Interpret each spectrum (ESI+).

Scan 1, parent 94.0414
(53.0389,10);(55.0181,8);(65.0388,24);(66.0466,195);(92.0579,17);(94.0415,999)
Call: Precursor loses CO to 66.0466. By mass alone: 65.0388 C5H5+. No formula scored well. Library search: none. RT 18.1 min.

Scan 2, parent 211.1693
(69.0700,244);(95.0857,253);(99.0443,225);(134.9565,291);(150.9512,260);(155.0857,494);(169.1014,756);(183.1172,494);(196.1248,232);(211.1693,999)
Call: Best ion formula, uncertain: C13H23O2+. RT 18.1 min.

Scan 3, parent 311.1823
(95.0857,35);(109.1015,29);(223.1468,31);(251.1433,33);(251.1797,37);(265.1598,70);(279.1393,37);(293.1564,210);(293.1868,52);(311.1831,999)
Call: By mass alone: 109.1015 C8H13+, 95.0857 C7H11+. No formula scored well. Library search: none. RT 18.1 min.

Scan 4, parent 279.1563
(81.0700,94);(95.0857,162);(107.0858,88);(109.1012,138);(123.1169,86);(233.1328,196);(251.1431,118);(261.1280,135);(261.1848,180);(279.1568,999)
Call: Ion formula C14H24NaO4+; adduct and structure open. Another ion of the same compound would help confirm this. RT 18.1 min.

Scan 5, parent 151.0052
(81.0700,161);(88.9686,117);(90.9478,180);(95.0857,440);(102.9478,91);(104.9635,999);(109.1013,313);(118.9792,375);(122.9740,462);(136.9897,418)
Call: Reads as inorganic or metal-containing ion. RT 18.1 min.

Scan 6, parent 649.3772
(73.0285,21);(188.9870,25);(505.3352,198) <C24H50NaO9+>;(577.3568,999) <C27H54NaO11+>;(649.3753,817) <C30H58NaO13+ (precursor)>
Call: Ion C30H58NaO13+, likely [M+Na]+ of C30H58O13; structure open. RT 18.2 min.
Candidates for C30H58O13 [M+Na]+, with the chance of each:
CCCCCCCCC(=O)OCCOCCOCCOCCOCCOCCOCCOCCOCCOCCC(=O)O: 0.12
something else: 0.88

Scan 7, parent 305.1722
(95.0857,39) <C7H11+>;(107.0857,35) <C8H11+>;(109.1013,34) <C8H13+>;(167.1066,32) <C10H15O2+>;(259.1691,29);(259.2058,28);(273.1471,29) <C15H22NaO3+>;(287.1632,43) <C16H24NaO3+>;(287.2001,52);(305.1725,999) <C16H26NaO4+ (precursor)>
Call: Best ion formula, uncertain: C16H26NaO4+. RT 18.2 min.

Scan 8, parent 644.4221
(59.0494,701) <C3H7O+>;(103.0755,171) <C5H11O2+>;(115.0755,28);(117.0912,96) <C6H13O2+>;(131.0705,999) <C6H11O3+>
Call: Ion C30H62NO13+, likely [M+NH4]+ of C30H58O13; structure open. RT 18.2 min.

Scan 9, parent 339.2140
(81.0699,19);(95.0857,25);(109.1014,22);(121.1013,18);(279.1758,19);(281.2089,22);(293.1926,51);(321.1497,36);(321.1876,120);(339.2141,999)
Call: By mass alone: 121.1013 C9H13+, 109.1014 C8H13+, 95.0857 C7H11+, 81.0699 C6H9+. No formula scored well. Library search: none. RT 18.2 min.

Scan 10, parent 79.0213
(61.0108,215) <C2H5S+>;(62.0186,51);(62.9901,22);(63.9979,614);(79.0212,999) <C2H7OS+ (precursor)>
Call: Dimethyl sulfoxide, C[S+](C)[O-]; C2H6OS, [M+H]+. No standard was run. RT 18.2 min.
Candidates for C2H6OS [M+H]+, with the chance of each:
Dimethyl sulfoxide, C[S+](C)[O-]: 0.90
something else: 0.10

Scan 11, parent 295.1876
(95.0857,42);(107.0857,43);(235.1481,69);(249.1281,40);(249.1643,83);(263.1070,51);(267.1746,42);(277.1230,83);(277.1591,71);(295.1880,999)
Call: Best ion formula, uncertain: C15H28NaO4+. Another ion of the same compound would help confirm this. RT 18.2 min.

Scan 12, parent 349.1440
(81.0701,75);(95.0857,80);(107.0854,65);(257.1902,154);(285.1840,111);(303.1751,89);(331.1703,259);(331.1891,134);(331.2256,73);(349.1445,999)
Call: By mass alone: 107.0854 C8H11+, 95.0857 C7H11+, 81.0701 C6H9+. No formula scored well. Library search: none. RT 18.3 min.

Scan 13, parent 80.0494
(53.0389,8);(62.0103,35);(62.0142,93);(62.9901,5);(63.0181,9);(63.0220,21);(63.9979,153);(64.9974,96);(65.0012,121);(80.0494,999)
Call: Best ion formula, uncertain: C5H6N+. RT 18.3 min.

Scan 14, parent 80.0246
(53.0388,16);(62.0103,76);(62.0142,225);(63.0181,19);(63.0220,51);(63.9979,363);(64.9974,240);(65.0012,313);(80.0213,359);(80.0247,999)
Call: Ion formula C2H7OS+; adduct and structure open. What was isolated is the M+1 isotope of that ion. RT 18.3 min.

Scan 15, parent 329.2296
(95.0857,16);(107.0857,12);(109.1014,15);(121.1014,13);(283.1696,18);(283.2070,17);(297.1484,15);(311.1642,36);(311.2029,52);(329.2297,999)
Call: Best ion formula, uncertain: C16H34NaO5+. Another ion of the same compound would help confirm this. RT 18.3 min.

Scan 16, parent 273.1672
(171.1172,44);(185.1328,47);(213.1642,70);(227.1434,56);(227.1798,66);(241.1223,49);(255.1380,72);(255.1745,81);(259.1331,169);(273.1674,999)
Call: By mass alone: 171.1172 C13H15+. No formula scored well. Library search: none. RT 18.3 min.

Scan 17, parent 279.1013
(95.0856,146);(167.0859,238) <C13H11+>;(195.0807,390) <C14H11O+>;(223.0756,999) <C15H11O2+>;(233.0600,172) <C16H9O2+>;(233.1329,135);(251.0708,205) <C16H11O3+>;(261.1282,155);(261.1853,120);(279.1018,243) <C18H15O3+ (precursor)>
Call: Best ion formula, uncertain: C18H15O3+. This scan alone may not settle the call. RT 18.3 min.

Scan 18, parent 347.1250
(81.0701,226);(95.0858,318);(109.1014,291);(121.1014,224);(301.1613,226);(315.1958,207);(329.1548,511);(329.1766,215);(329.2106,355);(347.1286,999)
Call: Ion formula C20H20NaO4+; adduct and structure open. Another ion of the same compound would help confirm this. RT 18.3 min.

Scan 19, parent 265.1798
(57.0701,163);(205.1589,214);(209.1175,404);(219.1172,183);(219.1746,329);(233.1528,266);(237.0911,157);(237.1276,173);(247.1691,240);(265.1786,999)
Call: Precursor loses H2O to 247.1691, CH2O2 to 219.1746, C4H8 to 209.1175, C2H4O2 to 205.1589. By mass alone: 57.0701 C4H9+. No formula scored well. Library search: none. RT 18.3 min.

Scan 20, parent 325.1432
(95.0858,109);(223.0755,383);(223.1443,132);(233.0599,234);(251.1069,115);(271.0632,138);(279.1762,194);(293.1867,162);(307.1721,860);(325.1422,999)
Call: Ion formula C20H21O4+; adduct and structure open. This scan alone may not settle the call. RT 18.3 min.

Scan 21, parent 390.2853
(81.0700,943) <C6H9+>;(89.0599,807) <C4H9O2+>;(99.0806,999) <C6H11O+>;(133.0861,491) <C6H13O3+>;(143.1069,128) <C8H15O2+>;(151.0968,184) <C6H15O4+>;(177.1125,108) <C8H17O4+>;(187.1331,359) <C10H19O3+>;(346.2513,218);(390.2863,137) <C20H40NO6+ (precursor)>
Call: [M+NH4]+ of C20H36O6; best candidate, uncertain: 2,5,8,15,18,21-hexaoxatricyclo[20.4.0.09,14]hexacosane, C1CCC2OCCOCCOC3CCCCC3OCCOCCOC2C1. RT 18.3 min.
Candidates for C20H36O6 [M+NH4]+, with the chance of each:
2,5,8,15,18,21-hexaoxatricyclo[20.4.0.09,14]hexacosane, C1CCC2OCCOCCOC3CCCCC3OCCOCCOC2C1: 0.53
2,5,8,14,17,20-hexaoxatricyclo[19.3.1.19,13]hexacosane, C1CC2CC(C1)OCCOCCOC1CCCC(C1)OCCOCCO2: 0.08
something else: 0.39

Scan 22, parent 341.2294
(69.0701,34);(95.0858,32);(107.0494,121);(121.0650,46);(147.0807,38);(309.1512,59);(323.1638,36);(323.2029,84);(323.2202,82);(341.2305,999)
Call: Precursor loses H2O to 323.2202. By mass alone: 121.0650 C8H9O+, 107.0494 C7H7O+, 95.0858 C7H11+, 69.0701 C5H9+. No formula scored well. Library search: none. RT 18.4 min.

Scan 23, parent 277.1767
(81.0700,48) <C6H9+>;(95.0857,68) <C7H11+>;(109.1014,50) <C8H13+>;(121.1013,60) <C9H13+>;(135.1169,53) <C10H15+>;(217.1593,55) <C15H21O+>;(231.1747,76);(245.1521,78) <C14H22NaO2+>;(259.1692,109);(277.1780,999) <C15H26NaO3+ (precursor)>
Call: Best ion formula, uncertain: C15H26NaO3+. RT 18.4 min.

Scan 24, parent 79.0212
(61.0109,220) <C2H5S+>;(62.0187,52);(62.9901,21);(63.9979,641);(79.0213,999) <C2H7OS+ (precursor)>
Call: Dimethyl sulfoxide, C[S+](C)[O-]; C2H6OS, [M+H]+. No standard was run. RT 18.4 min.
Candidates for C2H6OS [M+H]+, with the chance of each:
Dimethyl sulfoxide, C[S+](C)[O-]: 0.90
something else: 0.10

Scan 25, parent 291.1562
(95.0857,81) <C7H11+>;(109.1015,65) <C8H13+>;(121.1014,68) <C9H13+>;(245.1327,72);(245.1904,69);(259.1697,74);(273.1273,101);(273.1475,77) <C15H22NaO3+>;(273.1851,133);(291.1566,999) <C15H24NaO4+ (precursor)>
Call: Ion C15H24NaO4+, likely [M+Na]+ of C15H24O4; structure open. This scan alone may not settle the call. RT 18.4 min.

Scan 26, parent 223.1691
(121.1013,373) <C9H13+>;(149.0963,566) <C10H13O+>;(163.1482,579) <C12H19+>;(167.0858,999);(177.1640,327) <C13H21+>;(181.1013,292);(195.0807,664);(195.1170,308);(205.1225,314);(223.1694,662) <C14H23O2+ (precursor)>
Call: Best ion formula, uncertain: C14H23O2+. RT 18.4 min.

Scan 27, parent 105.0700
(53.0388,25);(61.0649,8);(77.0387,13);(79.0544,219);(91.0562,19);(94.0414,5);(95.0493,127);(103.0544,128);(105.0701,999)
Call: Ion formula C8H9+; adduct and structure open. RT 18.4 min.

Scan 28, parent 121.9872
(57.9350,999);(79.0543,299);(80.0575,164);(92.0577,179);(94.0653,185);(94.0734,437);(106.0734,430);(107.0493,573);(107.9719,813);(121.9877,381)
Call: Reads as inorganic or metal-containing ion. This scan alone may not settle the call. RT 18.4 min.

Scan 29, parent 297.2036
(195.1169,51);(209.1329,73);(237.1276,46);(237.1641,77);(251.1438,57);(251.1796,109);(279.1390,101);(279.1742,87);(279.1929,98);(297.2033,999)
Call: Precursor loses H2O to 279.1929. No formula scored well. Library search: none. RT 18.4 min.

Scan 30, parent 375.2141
(107.0857,47) <C8H11+>;(109.1014,47) <C8H13+>;(121.1013,57) <C9H13+>;(133.1015,45) <C10H13+>;(135.1169,47) <C10H15+>;(343.1888,44) <C16H32KO5+>;(343.2250,43);(357.1859,38);(357.2071,124);(375.2169,999) <C17H36KO6+ (precursor)>
Call: Ion C17H36KO6+, likely [M+K]+ of C17H36O6; structure open. Likely class: Organooxygen compounds. Another ion of the same compound would help confirm this. RT 18.4 min.

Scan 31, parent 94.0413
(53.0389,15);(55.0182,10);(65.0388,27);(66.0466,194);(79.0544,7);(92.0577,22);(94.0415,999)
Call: Precursor loses CO to 66.0466. By mass alone: 65.0388 C5H5+, 55.0182 C3H3O+, 53.0389 C4H5+. No formula scored well. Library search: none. RT 18.5 min.

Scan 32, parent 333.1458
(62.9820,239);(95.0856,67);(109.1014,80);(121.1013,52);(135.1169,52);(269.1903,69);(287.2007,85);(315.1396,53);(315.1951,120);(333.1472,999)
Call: Ion formula C20H22NaO3+; adduct and structure open. Another ion of the same compound would help confirm this. RT 18.5 min.

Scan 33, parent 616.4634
(57.0338,103) <C3H5O+>;(59.0494,999) <C3H7O+>;(99.0806,35);(101.0963,20);(115.0755,54) <C6H11O2+>;(117.0912,333) <C6H13O2+>;(175.1331,51) <C9H19O3+>
Call: Likely PPG (10), CC(O)COC(C)COC(C)COC(C)COC(C)COC(C)COC(C)COC(C)COC(C)COC(C)CO (C30H62O11, [M+NH4]+). Likely class: Organooxygen compounds. RT 18.5 min.
Candidates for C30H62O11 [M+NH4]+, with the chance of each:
PPG (10), CC(O)COC(C)COC(C)COC(C)COC(C)COC(C)COC(C)COC(C)COC(C)COC(C)CO: 0.81
CC(O)COC(C)COC(C)COC(C)COC(C)COCC(C)OCC(C)OCC(C)OCC(C)OCC(C)O: 0.06
something else: 0.13

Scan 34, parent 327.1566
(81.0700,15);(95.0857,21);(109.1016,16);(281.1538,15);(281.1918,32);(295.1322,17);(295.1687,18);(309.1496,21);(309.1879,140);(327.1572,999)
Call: Ion C18H24NaO4+, likely [M+Na]+ of C18H24O4; structure open. RT 18.5 min.

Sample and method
Mass spectrometer: Q Exactive HF
Sample metadata: method: LC-HRMS Q Exactive HF, positive mode; extract: solid-phase extraction (HLB disk), acetonitrile/water 10:90; setting: river, Luxembourg monitoring; material: river surface water
Title: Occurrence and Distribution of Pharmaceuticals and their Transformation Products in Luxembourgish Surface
